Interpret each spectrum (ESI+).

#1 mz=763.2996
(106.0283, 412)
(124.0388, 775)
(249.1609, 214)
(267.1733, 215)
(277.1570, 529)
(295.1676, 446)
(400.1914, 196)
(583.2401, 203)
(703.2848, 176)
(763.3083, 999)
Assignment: Ion formula probably C40H47N2O13+. This scan alone may not settle the call. Elutes at 326 s.
Assigned peaks: 106.0283: C6H4NO+ | 124.0388: C6H6NO2+ | 267.1733: C19H23O+ | 583.2401: C34H35N2O7+ | 703.2848: C38H43N2O11+ loss of C2H4O2 | 763.3083: C40H47N2O13+ precursor

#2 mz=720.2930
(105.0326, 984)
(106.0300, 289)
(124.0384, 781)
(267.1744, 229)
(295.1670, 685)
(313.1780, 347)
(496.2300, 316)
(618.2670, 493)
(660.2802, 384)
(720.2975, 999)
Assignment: Likely formula C39H45NO12 ([M+H]+, ion C39H46NO12+). Elutes at 298 s.
Assigned peaks: 105.0326: C7H5O+ | 106.0300: C6H4NO+ | 124.0384: C6H6NO2+ | 267.1744: C19H23O+ | 295.1670: C20H23O2+ | 313.1780: C20H25O3+ | 496.2300: C28H34NO7+ | 618.2670: C35H40NO9+ | 660.2802: C37H42NO10+ loss of C2H4O2 | 720.2975: C39H46NO12+ precursor

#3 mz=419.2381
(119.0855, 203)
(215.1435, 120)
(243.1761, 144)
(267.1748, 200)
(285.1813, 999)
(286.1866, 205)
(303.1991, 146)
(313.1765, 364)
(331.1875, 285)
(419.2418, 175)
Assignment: Likely formula C24H34O6 ([M+H]+, ion C24H35O6+). This scan alone may not settle the call. Elutes at 292 s.
Assigned peaks: 119.0855: C9H11+ | 215.1435: C15H19O+ | 243.1761: C17H23O+ | 267.1748: C19H23O+ | 285.1813: C19H25O2+ | 313.1765: C20H25O3+ | 331.1875: C20H27O4+ loss of C4H8O2 | 419.2418: C24H35O6+ precursor

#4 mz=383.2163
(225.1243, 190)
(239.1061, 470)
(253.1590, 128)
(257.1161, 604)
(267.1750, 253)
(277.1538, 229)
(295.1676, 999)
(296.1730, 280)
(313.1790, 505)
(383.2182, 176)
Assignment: Ion formula probably C24H31O4+. Elutes at 290 s.
Assigned peaks: 225.1243: C16H17O+ | 239.1061: C16H15O2+ | 253.1590: C18H21O+ | 257.1161: C16H17O3+ | 267.1750: C19H23O+ | 295.1676: C20H23O2+ loss of C4H8O2 | 313.1790: C20H25O3+ loss of C4H6O | 383.2182: C24H31O4+ precursor

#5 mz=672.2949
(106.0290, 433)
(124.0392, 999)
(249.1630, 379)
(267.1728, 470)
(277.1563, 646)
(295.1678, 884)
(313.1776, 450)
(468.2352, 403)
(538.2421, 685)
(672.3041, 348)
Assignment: Likely formula C35H45NO12 ([M+H]+, ion C35H46NO12+). Elutes at 329 s.
Assigned peaks: 106.0290: C6H4NO+ | 124.0392: C6H6NO2+ | 249.1630: C19H21+ | 267.1728: C19H23O+ | 277.1563: C20H21O+ | 295.1678: C20H23O2+ | 313.1776: C20H25O3+ | 468.2352: C27H34NO6+ | 538.2421: C30H36NO8+ | 672.3041: C35H46NO12+ precursor

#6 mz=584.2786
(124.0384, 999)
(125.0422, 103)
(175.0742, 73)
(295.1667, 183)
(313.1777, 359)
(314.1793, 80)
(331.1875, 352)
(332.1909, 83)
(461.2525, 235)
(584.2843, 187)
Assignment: [M+H]+ of C32H41NO9; a weak lead is CC(=O)OC(CC1=CC(=O)OC1)C1(C)C2CCC=C(C)C2(C)C(OC(=O)c2cccnc2)C(OC(=O)C(C)C)C1(C)O or something close to it. Class: Prenol lipids. Elutes at 318 s.
Candidates for C32H41NO9 [M+H]+, with the chance of each: 0.22 CC(=O)OC(CC1=CC(=O)OC1)C1(C)C2CCC=C(C)C2(C)C(OC(=O)c2cccnc2)C(OC(=O)C(C)C)C1(C)O | 0.78 none of these
Assigned peaks: 124.0384: C6H6NO2+ | 175.0742: C11H11O2+ | 295.1667: C20H23O2+ | 313.1777: C20H25O3+ | 331.1875: C20H27O4+ | 461.2525: C26H37O7+ | 584.2843: C32H42NO9+ precursor

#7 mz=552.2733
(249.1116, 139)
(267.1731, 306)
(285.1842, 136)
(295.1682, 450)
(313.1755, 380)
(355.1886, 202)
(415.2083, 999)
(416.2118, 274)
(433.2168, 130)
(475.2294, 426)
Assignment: Likely formula C28H38O10 ([M+NH4]+, ion C28H42NO10+). Class: Prenol lipids. This scan alone may not settle the call. Elutes at 310 s.
Candidates for C28H38O10 [M+NH4]+, with the chance of each: 0.16 C=C1C(OC(C)=O)CC(=O)C(C)(C)C=CC(C)C(=O)C2(OC(C)=O)CC(C)C(OC(C)=O)C2C1OC(C)=O | 0.07 CC(=O)OC1C(=O)C(C)=CC23OC2(CC(C)C3OC(C)=O)C(OC(C)=O)C(C)C(OC(C)=O)C2C1C2(C)C | 0.77 none of these
Assigned peaks: 249.1116: C14H17O4+ | 267.1731: C19H23O+ | 285.1842: C19H25O2+ | 295.1682: C20H23O2+ | 313.1755: C20H25O3+ | 355.1886: C22H27O4+ | 415.2083: C24H31O6+ | 433.2168: C24H33O7+ | 475.2294: C26H35O8+ loss of C2H7NO2

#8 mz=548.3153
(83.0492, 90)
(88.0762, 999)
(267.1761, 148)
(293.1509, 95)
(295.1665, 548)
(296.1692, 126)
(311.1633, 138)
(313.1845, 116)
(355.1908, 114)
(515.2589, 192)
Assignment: Fragments with one fitting formula: 88.0762 C4H10NO+. Ranked ion formulas (unconfirmed): C29H46N3O5S+, score 0.09. Elutes at 288 s.

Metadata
Acquired on: Maxis II q-TOF
Preparation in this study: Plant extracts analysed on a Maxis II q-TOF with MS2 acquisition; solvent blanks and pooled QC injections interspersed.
Run type: pooled QC
Project: Various plant parts
